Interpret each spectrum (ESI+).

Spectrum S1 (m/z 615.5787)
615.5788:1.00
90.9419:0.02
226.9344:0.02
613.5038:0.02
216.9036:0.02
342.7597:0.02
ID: Likely inorganic or metal-containing ion. This scan alone may not settle the call. Estimated probability 0.78. tR 9.3 min.

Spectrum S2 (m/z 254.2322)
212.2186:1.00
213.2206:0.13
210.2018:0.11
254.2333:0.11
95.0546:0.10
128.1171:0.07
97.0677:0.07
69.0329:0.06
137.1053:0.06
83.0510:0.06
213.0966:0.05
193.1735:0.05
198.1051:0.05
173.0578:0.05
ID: Mass differences fit C2H2O to 212.2186. Low-mass fragments fit 128.1171 C6H14N3+. Formula: undetermined. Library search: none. tR 12.2 min.

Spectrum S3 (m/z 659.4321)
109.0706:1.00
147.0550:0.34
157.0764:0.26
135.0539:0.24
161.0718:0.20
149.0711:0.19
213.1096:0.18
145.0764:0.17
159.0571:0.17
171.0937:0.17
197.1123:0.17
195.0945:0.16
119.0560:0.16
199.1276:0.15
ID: Ion formula C42H59O6+; adduct and structure open. This ion alone may not settle the call. Some main peaks are unassigned, so the spectrum may be mixed. tR 6.8 min.

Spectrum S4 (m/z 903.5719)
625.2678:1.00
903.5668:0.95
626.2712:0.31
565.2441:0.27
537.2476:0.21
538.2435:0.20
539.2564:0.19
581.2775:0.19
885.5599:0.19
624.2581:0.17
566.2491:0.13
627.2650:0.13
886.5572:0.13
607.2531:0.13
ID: Tentatively C=Cc1c(C)c2cc3nc(c4c5nc(cc6[nH]c(cc1[nH]2)c(C)c6CC)C(C)=C5C(=O)OC4(O)C(=O)OC)C(CCC(=O)OCC=C(C)CCCC(C)CCCC(C)CCCC(C)C)C3C or a related isomer (C55H74N4O7, [M+H]+). This ion alone may not settle the call. Estimated probability 0.60. tR 11.9 min.

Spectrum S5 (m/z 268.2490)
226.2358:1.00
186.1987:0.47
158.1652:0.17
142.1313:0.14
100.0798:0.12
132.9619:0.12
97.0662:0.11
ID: Mass differences fit C2H2O to 226.2358. Low-mass fragments fit 158.1652 C8H20N3+. Formula: undetermined. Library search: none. tR 11.6 min.

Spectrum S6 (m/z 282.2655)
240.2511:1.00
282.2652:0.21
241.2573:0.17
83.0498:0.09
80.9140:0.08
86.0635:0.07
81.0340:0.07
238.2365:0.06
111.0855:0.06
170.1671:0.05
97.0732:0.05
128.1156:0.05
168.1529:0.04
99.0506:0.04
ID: Mass differences fit C2H2O to 240.2511. Formula: undetermined. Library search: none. tR 12.2 min.

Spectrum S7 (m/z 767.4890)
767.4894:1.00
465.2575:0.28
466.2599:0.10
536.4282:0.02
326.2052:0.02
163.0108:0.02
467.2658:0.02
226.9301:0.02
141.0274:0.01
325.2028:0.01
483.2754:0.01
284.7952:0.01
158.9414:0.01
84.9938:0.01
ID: Best ion formula, uncertain: C40H73NaO10P+. tR 9.0 min.

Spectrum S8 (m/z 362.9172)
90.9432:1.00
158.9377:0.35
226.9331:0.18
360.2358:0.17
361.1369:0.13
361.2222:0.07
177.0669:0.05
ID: Likely inorganic or metal-containing ion. Estimated probability 0.80. tR 11.7 min.

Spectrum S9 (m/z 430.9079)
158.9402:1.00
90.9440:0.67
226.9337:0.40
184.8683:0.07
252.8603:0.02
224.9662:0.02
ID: Likely inorganic or metal-containing ion. Estimated probability 0.80. tR 12.2 min.

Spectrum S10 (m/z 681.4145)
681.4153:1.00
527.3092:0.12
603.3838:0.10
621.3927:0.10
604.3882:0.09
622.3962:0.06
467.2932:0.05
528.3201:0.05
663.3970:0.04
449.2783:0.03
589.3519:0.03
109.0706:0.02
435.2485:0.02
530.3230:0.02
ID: Mass differences fit H2O to 663.3970. Main product ions: 663.3970 C42H56NaO5+, 527.3092 C33H44NaO4+, 449.2783 C31H38NaO+, 435.2485 C26H36NaO4+. [M+Na]+ of C42H58O6; probably Fucoxanthin, CC(=O)OC1CC(C)(C)C(=C=CC(C)=CC=CC(C)=CC=CC=C(C)C=CC=C(C)C(=O)CC23OC2(C)CC(O)CC3(C)C)C(C)(O)C1 or a near isomer. Estimated probability 0.84. tR 7.3 min.
Ranked candidates for C42H58O6 [M+Na]+: Fucoxanthin, CC(=O)OC1CC(C)(C)C(=C=CC(C)=CC=CC(C)=CC=CC=C(C)C=CC=C(C)C(=O)CC23OC2(C)CC(O)CC3(C)C)C(C)(O)C1 (49%); CC(=O)OC1CC(C)(C)C2(C=CC(C)=CC=CC(C)=CC=CC=C(C)C=CC=C(C)C(=O)CC34OC3(C)CC(O)CC4(C)C)OC2(C)C1 (3%); something else (48%)

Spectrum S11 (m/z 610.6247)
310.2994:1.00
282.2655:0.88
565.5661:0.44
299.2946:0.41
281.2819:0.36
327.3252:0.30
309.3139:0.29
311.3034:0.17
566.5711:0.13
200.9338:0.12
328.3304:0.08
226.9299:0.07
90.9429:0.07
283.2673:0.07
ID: Candidate ion formulas, none certain: C38H80N3O2+, score 0.11. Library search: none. tR 11.4 min.

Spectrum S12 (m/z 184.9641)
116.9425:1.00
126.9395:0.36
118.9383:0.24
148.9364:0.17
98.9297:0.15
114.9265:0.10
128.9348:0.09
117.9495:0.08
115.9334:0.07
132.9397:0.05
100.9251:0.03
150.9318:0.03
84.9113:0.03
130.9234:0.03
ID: Likely inorganic or metal-containing ion. Estimated probability 0.80. tR 12.3 min.

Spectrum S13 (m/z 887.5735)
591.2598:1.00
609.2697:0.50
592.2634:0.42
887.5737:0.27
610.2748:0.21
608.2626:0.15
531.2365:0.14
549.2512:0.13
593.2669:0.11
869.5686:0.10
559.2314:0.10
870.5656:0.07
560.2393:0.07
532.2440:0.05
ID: Best ion formula, uncertain: C55H75N4O6+. The call may need more than this one scan. Estimated probability 0.63. tR 12.0 min.
Ranked candidates for C55H74N4O6 [M+H]+: Bacteriochlorophyll B, CC=C1c2cc3[nH]c4c(c3C)C(=O)C(C(=O)OC)c4c3nc(cc4[nH]c(cc(n2)C1C)c(C(C)=O)c4C)C(C)C3CCC(=O)OCC=C(C)CCCC(C)CCCC(C)CCCC(C)C (10%); C=Cc1c2[nH]c(c1C)C=C1NC(=C3c4[nH]c(c(C)c4C(=O)C3C(=O)OC)C=c3[nH]c(c(C=O)c3CC)=C2)C(CCC(=O)OCC=C(C)CCCC(C)CCCC(C)CCCC(C)C)C1C (3%); something else (87%)

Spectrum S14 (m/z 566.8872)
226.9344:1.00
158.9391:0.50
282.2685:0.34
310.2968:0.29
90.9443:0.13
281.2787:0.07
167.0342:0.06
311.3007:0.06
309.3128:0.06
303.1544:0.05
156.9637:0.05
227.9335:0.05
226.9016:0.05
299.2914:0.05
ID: Likely inorganic or metal-containing ion. This scan alone may not settle the call. Estimated probability 0.71. tR 11.6 min.

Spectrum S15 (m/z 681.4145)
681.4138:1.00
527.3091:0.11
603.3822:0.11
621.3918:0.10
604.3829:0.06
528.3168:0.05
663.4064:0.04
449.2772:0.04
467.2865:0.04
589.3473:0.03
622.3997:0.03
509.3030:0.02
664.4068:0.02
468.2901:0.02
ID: Peaks explained: 663.4064 C42H56NaO5+, 527.3091 C33H44NaO4+, 449.2772 C31H38NaO+. [M+Na]+ of C42H58O6; probably Fucoxanthin, CC(=O)OC1CC(C)(C)C(=C=CC(C)=CC=CC(C)=CC=CC=C(C)C=CC=C(C)C(=O)CC23OC2(C)CC(O)CC3(C)C)C(C)(O)C1 or a near isomer. Class: Prenol lipids. Estimated probability 0.85. tR 6.8 min.
Ranked candidates for C42H58O6 [M+Na]+: Fucoxanthin, CC(=O)OC1CC(C)(C)C(=C=CC(C)=CC=CC(C)=CC=CC=C(C)C=CC=C(C)C(=O)CC23OC2(C)CC(O)CC3(C)C)C(C)(O)C1 (39%); CC(=O)OC1CC(C)(C)C2(C=CC(C)=CC=CC(C)=CC=CC=C(C)C=CC=C(C)C(=O)CC34OC3(C)CC(O)CC4(C)C)OC2(C)C1 (3%); something else (58%)

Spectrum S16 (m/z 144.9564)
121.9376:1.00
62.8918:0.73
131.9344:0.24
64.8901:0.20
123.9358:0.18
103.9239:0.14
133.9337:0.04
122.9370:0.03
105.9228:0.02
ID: Likely inorganic or metal-containing ion. Estimated probability 0.80. tR 12.2 min.

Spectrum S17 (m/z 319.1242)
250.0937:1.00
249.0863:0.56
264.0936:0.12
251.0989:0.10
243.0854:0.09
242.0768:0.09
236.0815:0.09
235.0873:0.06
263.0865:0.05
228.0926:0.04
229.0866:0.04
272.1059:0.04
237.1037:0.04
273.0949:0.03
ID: Likely metal adduct ion. Estimated probability 0.78. tR 6.7 min.

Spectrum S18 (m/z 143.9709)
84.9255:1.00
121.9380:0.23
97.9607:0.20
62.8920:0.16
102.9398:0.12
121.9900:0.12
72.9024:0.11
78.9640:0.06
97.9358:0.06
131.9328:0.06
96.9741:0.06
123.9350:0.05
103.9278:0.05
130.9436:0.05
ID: Likely inorganic or metal-containing ion. Estimated probability 0.80. tR 12.4 min.

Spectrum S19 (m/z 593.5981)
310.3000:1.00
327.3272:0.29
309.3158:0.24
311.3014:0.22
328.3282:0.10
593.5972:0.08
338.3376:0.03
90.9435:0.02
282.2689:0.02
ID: Candidate ion formulas, none certain: C38H77N2O2+, score 0.30. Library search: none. tR 9.2 min.

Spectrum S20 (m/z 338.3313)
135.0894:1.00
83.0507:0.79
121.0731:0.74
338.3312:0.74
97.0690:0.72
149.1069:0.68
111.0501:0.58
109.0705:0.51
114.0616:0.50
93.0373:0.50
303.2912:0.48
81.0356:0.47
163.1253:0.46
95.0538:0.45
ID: Mass differences fit H2O + NH3 to 303.2912. Formula: undetermined. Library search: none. tR 8.0 min.

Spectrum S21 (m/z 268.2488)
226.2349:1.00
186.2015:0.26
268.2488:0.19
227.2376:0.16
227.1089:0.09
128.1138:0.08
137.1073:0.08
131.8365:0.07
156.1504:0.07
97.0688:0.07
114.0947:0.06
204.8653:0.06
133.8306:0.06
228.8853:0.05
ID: Mass differences fit C2H2O to 226.2349. Low-mass fragments fit 137.1073 C8H13N2+. Formula: undetermined. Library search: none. tR 12.3 min.

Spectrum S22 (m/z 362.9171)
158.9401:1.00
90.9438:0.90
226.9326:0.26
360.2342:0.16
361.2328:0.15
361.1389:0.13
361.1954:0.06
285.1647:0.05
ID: Likely inorganic or metal-containing ion. Estimated probability 0.80. tR 12.1 min.

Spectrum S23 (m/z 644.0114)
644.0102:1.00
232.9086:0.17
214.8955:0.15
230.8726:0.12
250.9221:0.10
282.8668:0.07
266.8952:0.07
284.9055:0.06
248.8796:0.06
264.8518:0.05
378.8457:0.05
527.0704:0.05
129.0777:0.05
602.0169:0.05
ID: Likely inorganic or metal-containing ion. This scan alone may not settle the call. Estimated probability 0.78. tR 12.4 min.

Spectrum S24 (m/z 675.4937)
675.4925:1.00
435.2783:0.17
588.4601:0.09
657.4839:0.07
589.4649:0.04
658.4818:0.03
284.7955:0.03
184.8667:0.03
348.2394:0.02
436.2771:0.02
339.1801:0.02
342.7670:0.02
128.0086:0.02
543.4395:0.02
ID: Ion formula C37H68N2NaO7+; adduct and structure open. Class: Carboxylic acids and derivatives. This scan alone may not settle the call. Estimated probability 0.92. tR 8.9 min.

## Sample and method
Study organism: Rivulariaceae
Acquired on: maXis
This injection: method: C18 reversed phase LC-MS/MS, maXis Q-TOF, ESI
Title: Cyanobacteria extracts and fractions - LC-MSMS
